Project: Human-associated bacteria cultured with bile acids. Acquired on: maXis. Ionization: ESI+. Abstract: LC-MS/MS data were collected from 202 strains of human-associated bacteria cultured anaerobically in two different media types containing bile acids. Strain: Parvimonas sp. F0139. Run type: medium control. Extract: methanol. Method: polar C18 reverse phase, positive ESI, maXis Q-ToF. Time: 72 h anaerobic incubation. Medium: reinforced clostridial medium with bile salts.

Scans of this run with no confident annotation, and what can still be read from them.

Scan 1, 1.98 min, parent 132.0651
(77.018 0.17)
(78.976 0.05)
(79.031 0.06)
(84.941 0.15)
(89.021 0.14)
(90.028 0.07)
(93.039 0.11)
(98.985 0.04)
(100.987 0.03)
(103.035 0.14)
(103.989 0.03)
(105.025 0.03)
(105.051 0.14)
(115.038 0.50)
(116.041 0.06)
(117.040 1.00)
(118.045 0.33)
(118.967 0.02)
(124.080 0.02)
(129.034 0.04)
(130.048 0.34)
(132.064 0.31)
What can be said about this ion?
Precursor loses NH3 to 115.038. Low-mass fragments fit 115.038 C5H7O3+. No confident formula. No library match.

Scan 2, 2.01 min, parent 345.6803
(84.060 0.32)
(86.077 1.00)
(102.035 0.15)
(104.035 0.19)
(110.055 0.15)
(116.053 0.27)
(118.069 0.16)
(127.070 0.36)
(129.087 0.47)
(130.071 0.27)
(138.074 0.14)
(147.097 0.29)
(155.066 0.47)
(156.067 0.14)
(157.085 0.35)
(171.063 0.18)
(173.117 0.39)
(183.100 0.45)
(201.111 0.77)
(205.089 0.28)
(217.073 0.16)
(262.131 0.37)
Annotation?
No confident formula. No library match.

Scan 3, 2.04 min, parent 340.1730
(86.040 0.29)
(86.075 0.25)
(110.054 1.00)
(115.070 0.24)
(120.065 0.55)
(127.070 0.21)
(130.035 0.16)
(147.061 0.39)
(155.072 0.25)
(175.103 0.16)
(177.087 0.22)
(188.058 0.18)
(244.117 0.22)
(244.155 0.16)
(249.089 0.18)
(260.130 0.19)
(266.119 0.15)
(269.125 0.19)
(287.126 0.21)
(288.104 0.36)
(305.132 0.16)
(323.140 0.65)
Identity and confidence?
Low-mass fragments fit 120.065 C4H10NO3+. No confident formula. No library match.

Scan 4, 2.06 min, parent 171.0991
(78.977 0.04)
(84.938 0.04)
(86.072 0.03)
(86.943 0.02)
(88.932 0.03)
(89.017 0.08)
(89.923 0.03)
(96.046 0.04)
(98.077 0.07)
(100.058 0.09)
(109.996 0.05)
(115.037 1.00) [C3H8NaO3+]
(116.041 0.11)
(126.072 0.04)
(126.097 0.03)
(136.095 0.04)
(140.018 0.04)
(141.042 0.02)
(142.049 0.24)
(143.050 0.04)
(161.048 0.04)
Annotation?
Ion C7H16NaO3+, likely [M+Na]+ of C7H16O3; structure open. Confidence 0.70.
Ranked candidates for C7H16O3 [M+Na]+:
3-[(2-methylpropan-2-yl)oxy]propane-1,2-diol, CC(C)(C)OCC(O)CO (29%)
2-[(2-methylpropan-2-yl)oxy]propane-1,3-diol, CC(C)(C)OC(CO)CO (6%)
other (65%)

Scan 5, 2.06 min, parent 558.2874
(86.042 0.37)
(86.079 0.14)
(110.053 0.17)
(130.033 0.36)
(143.068 0.19)
(147.058 0.58)
(155.065 0.15) [C3H11N2O5+]
(169.121 0.20)
(171.063 1.00)
(171.098 0.14)
(188.060 0.20)
(203.091 0.14) [C9H15O5+]
(256.151 0.46)
(284.156 0.35) [C8H22N5O6+]
(301.143 0.17)
(317.181 0.18) [C13H25N4O5+]
(366.206 0.21) [C21H26N4O2+•]
(412.124 0.17) [C16H20N4O9+•]
(417.171 0.41) [C15H25N6O8+]
(430.224 0.82) [C13H32N7O9+]
(431.227 0.17)
(460.870 0.15)
Best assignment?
Ion C23H40N7O9+, likely [M+H]+ of C23H39N7O9; structure open. Class: Carboxylic acids and derivatives. This scan alone may not settle the call. Confidence 0.91.

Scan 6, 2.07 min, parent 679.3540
(110.052 0.34)
(145.033 0.17)
(155.078 0.32)
(171.063 0.15)
(188.058 0.45) [C10H8N2O2+•]
(206.114 0.19)
(236.118 0.15) [C15H14N3+]
(244.119 0.78)
(248.104 0.20)
(249.085 0.23) [C8H9N8O2+]
(266.118 0.96) [C17H16NO2+]
(299.162 0.24)
(301.108 0.14)
(305.129 0.18)
(312.155 0.15)
(323.137 0.57)
(382.141 0.16)
(408.234 0.46)
(436.230 1.00)
(437.224 0.15)
(464.185 0.17) [C14H26N9O9+]
(679.348 0.67) [C29H47N10O9+ (precursor)]
Identity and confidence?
Best ion formula, uncertain: C29H47N10O9+. This scan alone may not settle the call. Confidence 0.73.
Ranked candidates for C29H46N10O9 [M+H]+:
CC(C)CC(NC(=O)CNC(=O)C(CCC(N)=O)NC(=O)C(N)Cc1cnc[nH]1)C(=O)N1CCCC1C(=O)NC(CCC(N)=O)C(=O)O (25%)
CC(NC(=O)C(NC(=O)C(Cc1cnc[nH]1)NC(=O)C(N)CCC(N)=O)C(C)C)C(=O)N1CCCC1C(=O)NC(CCC(N)=O)C(=O)O (in silico) (4%)
other (71%)

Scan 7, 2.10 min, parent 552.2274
(84.026 0.12)
(110.055 0.18)
(114.037 0.08)
(120.062 0.14)
(129.088 0.22)
(133.047 0.10)
(136.060 0.64) [C4H10NO4+]
(146.050 0.10)
(159.062 0.13)
(170.035 0.09)
(188.061 0.10)
(203.091 1.00) [C9H15O5+]
(204.088 0.12) [C9H10N5O+]
(209.086 0.09)
(238.114 0.09) [C6H16N5O5+]
(254.176 0.10) [C14H24NO3+]
(279.039 0.13)
(283.127 0.11)
(320.927 0.09)
(344.155 0.09)
(427.021 0.10)
(491.231 0.08)
What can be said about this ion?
Ion C24H34N5O10+, likely [M+H]+ of C24H33N5O10; structure open. This scan alone may not settle the call. Confidence 0.79.
Ranked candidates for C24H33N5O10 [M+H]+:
CC(NC(=O)C(N)CC(=O)O)C(=O)NC(Cc1ccc(O)cc1)C(=O)N1CCCC1C(=O)NC(CO)C(=O)O (39%)
other (61%)

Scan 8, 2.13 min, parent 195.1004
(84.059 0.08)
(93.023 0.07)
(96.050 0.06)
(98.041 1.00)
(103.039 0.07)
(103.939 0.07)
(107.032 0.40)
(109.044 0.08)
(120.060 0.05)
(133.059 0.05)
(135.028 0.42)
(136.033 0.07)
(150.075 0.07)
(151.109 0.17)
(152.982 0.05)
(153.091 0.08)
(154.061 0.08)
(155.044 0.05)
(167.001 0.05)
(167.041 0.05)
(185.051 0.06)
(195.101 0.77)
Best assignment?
Best ion formula, uncertain: C11H15O3+. This scan alone may not settle the call. Much of the strong signal is not assigned to this ion.

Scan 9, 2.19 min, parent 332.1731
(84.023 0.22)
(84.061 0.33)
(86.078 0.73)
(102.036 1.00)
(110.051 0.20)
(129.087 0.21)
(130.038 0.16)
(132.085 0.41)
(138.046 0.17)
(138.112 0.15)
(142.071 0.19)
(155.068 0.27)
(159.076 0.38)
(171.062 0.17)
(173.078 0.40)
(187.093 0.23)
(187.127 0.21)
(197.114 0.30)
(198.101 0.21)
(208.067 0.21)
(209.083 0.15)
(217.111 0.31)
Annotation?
Low-mass fragments fit 159.076 C6H11N2O3+. No confident formula. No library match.

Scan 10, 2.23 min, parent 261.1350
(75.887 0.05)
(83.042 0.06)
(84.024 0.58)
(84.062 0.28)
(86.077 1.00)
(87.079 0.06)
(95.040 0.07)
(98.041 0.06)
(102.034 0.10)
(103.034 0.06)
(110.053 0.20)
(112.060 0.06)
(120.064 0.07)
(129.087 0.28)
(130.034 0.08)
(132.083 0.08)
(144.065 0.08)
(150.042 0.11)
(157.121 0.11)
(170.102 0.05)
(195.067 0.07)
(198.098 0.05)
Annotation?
Low-mass fragments fit 102.034 C7H4N+. No confident formula. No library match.

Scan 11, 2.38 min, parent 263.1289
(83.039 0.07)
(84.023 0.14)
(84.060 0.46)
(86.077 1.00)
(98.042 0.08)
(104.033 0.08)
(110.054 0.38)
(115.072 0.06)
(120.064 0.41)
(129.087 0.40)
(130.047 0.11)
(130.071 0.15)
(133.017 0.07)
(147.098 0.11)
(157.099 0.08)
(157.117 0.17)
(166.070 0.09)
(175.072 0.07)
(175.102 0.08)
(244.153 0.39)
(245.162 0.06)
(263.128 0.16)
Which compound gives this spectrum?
No confident formula. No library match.

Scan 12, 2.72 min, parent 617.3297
(86.077 0.28)
(110.054 0.12)
(120.064 0.35)
(127.070 0.34)
(136.061 0.13) [C4H10NO4+]
(155.068 0.62)
(156.070 0.11)
(183.136 1.00) [C7H15N6+]
(184.138 0.13)
(211.133 0.74) [C12H19O3+]
(217.122 0.10) [C14H17O2+]
(219.122 0.14) [C10H19O5+]
(244.120 0.18)
(245.120 0.13)
(284.132 0.25)
(298.170 0.13)
(302.141 0.17) [C18H16N5+]
(316.178 0.71)
(317.182 0.16)
(341.179 0.16) [C10H25N6O7+]
(399.197 0.10)
(463.250 0.11)
Best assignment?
Ion C30H45N6O8+, likely [M+H]+ of C30H44N6O8; structure open. This scan alone may not settle the call. Confidence 0.73.
Ranked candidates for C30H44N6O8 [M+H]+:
CCC(C)C(NC(=O)C1CCCN1C(=O)C(Cc1ccccc1)NC(=O)C1CCCN1C(=O)CN)C(=O)NC(CO)C(=O)O (in silico) (6%)
CC(C)CC(NC(=O)C1CCCN1C(=O)C(Cc1ccccc1)NC(=O)C1CCCN1C(=O)CN)C(=O)NC(CO)C(=O)O (in silico) (4%)
other (90%)

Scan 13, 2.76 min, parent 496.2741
(86.077 0.10)
(110.055 0.06)
(120.063 0.07)
(127.072 0.05)
(136.061 0.13)
(155.068 0.11)
(169.048 0.09)
(169.119 0.07)
(183.064 0.23) [C9H11O4+]
(183.136 1.00)
(184.139 0.11)
(211.130 0.12) [C10H17N3O2+•]
(215.129 0.06)
(229.148 0.05)
(238.111 0.10) [C15H14N2O+•]
(266.105 0.80)
(267.106 0.14)
(283.134 0.04)
(328.223 0.04) [C16H30N3O4+]
(351.196 0.73) [C21H25N3O2+•]
(352.196 0.15)
(379.191 0.08)
Identity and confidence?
Best ion formula, uncertain: C23H38N5O7+. This scan alone may not settle the call. Confidence 0.53.

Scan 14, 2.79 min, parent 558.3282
(86.077 0.03)
(98.041 0.03)
(120.065 0.03)
(126.039 0.07) [C2H8NO5+]
(129.085 0.01)
(166.073 0.02)
(167.103 0.03)
(169.119 0.01)
(171.135 0.07)
(172.139 0.01)
(195.100 0.07)
(197.115 0.02)
(199.131 0.05)
(217.123 0.01)
(229.143 0.01)
(263.130 1.00)
(264.133 0.17)
(265.135 0.02)
(360.186 0.84) [C14H26N5O6+]
(361.188 0.17)
(362.192 0.03)
What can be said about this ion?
Best ion formula, uncertain: C29H44N5O6+. This scan alone may not settle the call. Confidence 0.77.

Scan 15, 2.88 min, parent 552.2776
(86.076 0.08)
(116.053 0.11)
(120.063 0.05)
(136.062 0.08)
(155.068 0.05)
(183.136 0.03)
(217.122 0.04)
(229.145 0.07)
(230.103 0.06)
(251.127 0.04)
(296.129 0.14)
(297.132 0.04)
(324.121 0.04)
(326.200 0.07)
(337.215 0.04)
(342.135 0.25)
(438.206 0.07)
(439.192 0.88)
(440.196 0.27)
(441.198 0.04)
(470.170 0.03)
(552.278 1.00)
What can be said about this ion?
Best ion formula, uncertain: C27H39N5NaO6+. This scan alone may not settle the call.
